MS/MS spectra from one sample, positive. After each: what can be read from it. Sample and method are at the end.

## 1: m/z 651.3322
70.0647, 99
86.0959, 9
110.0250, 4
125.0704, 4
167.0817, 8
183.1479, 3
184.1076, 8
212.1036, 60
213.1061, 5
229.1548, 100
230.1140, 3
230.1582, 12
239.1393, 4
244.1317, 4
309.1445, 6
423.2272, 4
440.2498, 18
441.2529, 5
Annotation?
Low-mass fragments fit 167.0817 C8H11N2O2+, 86.0959 C5H12N+, 70.0647 C4H8N+. Possible markers: 70.0647 (proline immonium). No confident formula. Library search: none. Retention time: 595 s.

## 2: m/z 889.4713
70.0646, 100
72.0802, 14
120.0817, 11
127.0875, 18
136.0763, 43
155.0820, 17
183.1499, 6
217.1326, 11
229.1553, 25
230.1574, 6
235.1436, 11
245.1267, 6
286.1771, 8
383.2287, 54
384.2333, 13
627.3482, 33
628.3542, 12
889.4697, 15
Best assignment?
Low-mass fragments fit 155.0820 C7H11N2O2+, 136.0763 C8H10NO+, 127.0875 C6H11N2O+, 72.0802 C4H10N+, 70.0646 C4H8N+. Possible markers: 136.0763 (tyrosine immonium), 70.0646 (proline immonium). No confident formula. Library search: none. Retention time: 601 s.

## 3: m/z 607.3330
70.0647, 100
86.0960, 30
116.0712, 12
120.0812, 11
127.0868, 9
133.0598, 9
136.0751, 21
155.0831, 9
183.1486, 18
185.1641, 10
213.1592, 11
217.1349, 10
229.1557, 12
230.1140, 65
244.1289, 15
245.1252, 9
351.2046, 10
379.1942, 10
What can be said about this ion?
Low-mass fragments fit 127.0868 C6H11N2O+, 120.0812 C8H10N+, 116.0712 C5H10NO2+, 86.0960 C5H12N+, 70.0647 C4H8N+. Possible markers: 86.0960 (leucine or isoleucine immonium), 70.0647 (proline immonium). No confident formula. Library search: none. Retention time: 596 s.

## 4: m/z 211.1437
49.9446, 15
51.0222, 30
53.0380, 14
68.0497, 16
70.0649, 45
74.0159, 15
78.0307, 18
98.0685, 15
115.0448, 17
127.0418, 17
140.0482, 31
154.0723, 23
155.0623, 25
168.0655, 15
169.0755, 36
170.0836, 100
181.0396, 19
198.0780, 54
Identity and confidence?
Ion formula probably C11H19N2O2+. Much of the strong signal is not assigned to this ion. Retention time: 600 s.

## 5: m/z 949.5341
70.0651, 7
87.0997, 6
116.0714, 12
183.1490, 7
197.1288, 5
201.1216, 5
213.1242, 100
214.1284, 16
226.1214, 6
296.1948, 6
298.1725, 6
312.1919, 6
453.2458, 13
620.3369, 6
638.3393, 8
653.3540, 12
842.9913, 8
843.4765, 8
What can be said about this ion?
Low-mass fragments fit 116.0714 C5H10NO2+, 70.0651 C4H8N+. No confident formula. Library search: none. Retention time: 594 s.

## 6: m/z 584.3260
56.0484, 6
69.0696, 6 <C5H9+>
70.0646, 45 <C4H8N+>
72.0802, 11 <C4H10N+>
84.0442, 40 <C4H6NO+>
86.0964, 100 <C5H12N+>
87.0992, 14
102.0560, 26 <C4H8NO2+>
116.0711, 15 <C5H10NO2+>
120.0804, 7 <C8H10N+>
127.0846, 9
136.0753, 6 <C8H10NO+>
197.1300, 21
225.1230, 15 <C11H17N2O3+>
231.1715, 10 <C11H23N2O3+>
302.1363, 6
326.2045, 6 <C11H28N5O6+>
354.1684, 9
What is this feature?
Ion formula probably C27H46N5O9+. A better scan would help confirm this. Retention time: 596 s.

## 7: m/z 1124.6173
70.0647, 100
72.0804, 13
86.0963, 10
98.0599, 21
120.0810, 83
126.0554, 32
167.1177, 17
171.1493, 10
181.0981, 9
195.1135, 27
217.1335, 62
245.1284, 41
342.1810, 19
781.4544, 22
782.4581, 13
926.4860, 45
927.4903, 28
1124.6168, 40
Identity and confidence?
Low-mass fragments fit 126.0554 C6H8NO2+, 120.0810 C8H10N+, 86.0963 C5H12N+, 72.0804 C4H10N+, 70.0647 C4H8N+. Possible markers: 120.0810 (phenylalanine immonium), 70.0647 (proline immonium). No confident formula. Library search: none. Retention time: 602 s.

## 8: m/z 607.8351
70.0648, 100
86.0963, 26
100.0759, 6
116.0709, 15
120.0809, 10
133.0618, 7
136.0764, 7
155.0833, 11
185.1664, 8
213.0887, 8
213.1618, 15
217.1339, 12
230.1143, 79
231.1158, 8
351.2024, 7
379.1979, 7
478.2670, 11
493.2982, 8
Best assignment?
Low-mass fragments fit 136.0764 C8H10NO+, 120.0809 C8H10N+, 116.0709 C5H10NO2+, 100.0759 C5H10NO+, 86.0963 C5H12N+, 70.0648 C4H8N+. Possible markers: 86.0963 (leucine or isoleucine immonium), 70.0648 (proline immonium). No confident formula. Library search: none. Retention time: 596 s.

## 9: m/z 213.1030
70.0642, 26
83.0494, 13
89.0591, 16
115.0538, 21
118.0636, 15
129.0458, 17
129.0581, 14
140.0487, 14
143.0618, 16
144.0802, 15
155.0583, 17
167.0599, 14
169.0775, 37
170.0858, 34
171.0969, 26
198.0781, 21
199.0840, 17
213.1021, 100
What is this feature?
C13H13N2O+; most likely C13H12N2O as [M+H]+. No structure assigned. Retention time: 598 s.

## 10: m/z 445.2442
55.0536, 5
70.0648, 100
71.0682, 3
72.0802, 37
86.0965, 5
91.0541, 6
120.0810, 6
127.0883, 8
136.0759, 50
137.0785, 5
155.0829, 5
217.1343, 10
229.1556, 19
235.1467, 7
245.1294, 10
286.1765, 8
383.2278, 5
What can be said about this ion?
Low-mass fragments fit 136.0759 C8H10NO+, 120.0810 C8H10N+, 91.0541 C7H7+, 72.0802 C4H10N+, 70.0648 C4H8N+. Possible markers: 136.0759 (tyrosine immonium), 70.0648 (proline immonium). Candidate ion formulas, none certain: C23H33N4O5+ (79% of fragment height). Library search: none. Retention time: 601 s.

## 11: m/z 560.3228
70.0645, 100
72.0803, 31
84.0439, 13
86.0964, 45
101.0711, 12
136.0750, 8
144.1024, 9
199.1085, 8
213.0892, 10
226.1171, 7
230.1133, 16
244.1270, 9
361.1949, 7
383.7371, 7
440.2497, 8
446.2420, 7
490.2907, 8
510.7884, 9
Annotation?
Low-mass fragments fit 144.1024 C7H14NO2+, 101.0711 C4H9N2O+, 86.0964 C5H12N+, 84.0439 C4H6NO+, 72.0803 C4H10N+, 70.0645 C4H8N+. Possible markers: 86.0964 (leucine or isoleucine immonium), 70.0645 (proline immonium). No confident formula. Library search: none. Retention time: 600 s.

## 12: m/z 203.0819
65.0377, 5 <C5H5+>
76.0294, 4
86.0979, 4
89.0378, 7 <C7H5+>
91.0405, 4
117.0567, 8
121.1035, 5
129.0688, 5
130.0403, 5
130.0662, 5 <C9H8N+ loss of C2H3NO2>
131.0634, 4
142.0482, 5
143.9934, 5
156.0686, 4
185.0715, 100 <C11H9N2O+ loss of H2O>
186.0542, 48
186.0742, 15
203.0812, 50 <precursor>
Annotation?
Tentatively Vasicinone, O=c1c2ccccc2nc2n1CCC2O (C11H10N2O2, [M+H]+). Retention time: 594 s.
Structure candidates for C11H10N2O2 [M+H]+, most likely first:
- Vasicinone, O=c1c2ccccc2nc2n1CCC2O, p=0.57
- not listed, p=0.43

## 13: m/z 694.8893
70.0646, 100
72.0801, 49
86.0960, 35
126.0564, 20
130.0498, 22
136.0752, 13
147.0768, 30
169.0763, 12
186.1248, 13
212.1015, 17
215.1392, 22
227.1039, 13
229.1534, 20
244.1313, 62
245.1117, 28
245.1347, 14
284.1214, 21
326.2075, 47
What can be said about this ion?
Low-mass fragments fit 147.0768 C5H11N2O3+, 130.0498 C5H8NO3+, 86.0960 C5H12N+, 70.0646 C4H8N+. Possible markers: 86.0960 (leucine or isoleucine immonium), 70.0646 (proline immonium). No confident formula. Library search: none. Retention time: 595 s.

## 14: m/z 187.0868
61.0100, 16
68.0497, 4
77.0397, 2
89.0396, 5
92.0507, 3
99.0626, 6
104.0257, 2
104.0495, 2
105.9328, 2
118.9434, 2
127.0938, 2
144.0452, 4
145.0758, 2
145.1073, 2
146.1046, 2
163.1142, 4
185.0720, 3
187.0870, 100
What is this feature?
Ion formula probably C11H11N2O+. A better scan would help confirm this. Retention time: 596 s.

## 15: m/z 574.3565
70.0647, 27 <C4H8N+>
72.0806, 7 <C4H10N+>
86.0964, 6 <C5H12N+>
110.0717, 2 <C5H8N3+>
116.0714, 5 <C5H10NO2+>
120.0811, 4 <C8H10N+>
169.1337, 2 <C9H17N2O+>
171.1507, 3
215.1398, 7 <C10H19N2O3+>
247.1452, 2
251.1385, 2 <C13H19N2O3+>
318.2151, 2
426.2181, 3
426.7183, 2
461.2738, 6 <C22H38N4NaO5+>
474.7421, 9
475.2436, 7
574.3571, 100 <precursor>
What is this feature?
C28H49N5NaO6+; most likely C28H49N5O6 as [M+Na]+. No structure assigned. Another ion of the same compound would help confirm this. Retention time: 600 s.

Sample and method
Species: Pseudomonas aeruginosa
MS platform: timsTOF Pro
This injection: method: reversed-phase C18 LC-MS, ESI positive, timsTOF Pro; material: bacterial cell pellet; strain: isolate Psae1837; extract: methanol; time: grown to OD600 about 2; medium: LB medium
Project: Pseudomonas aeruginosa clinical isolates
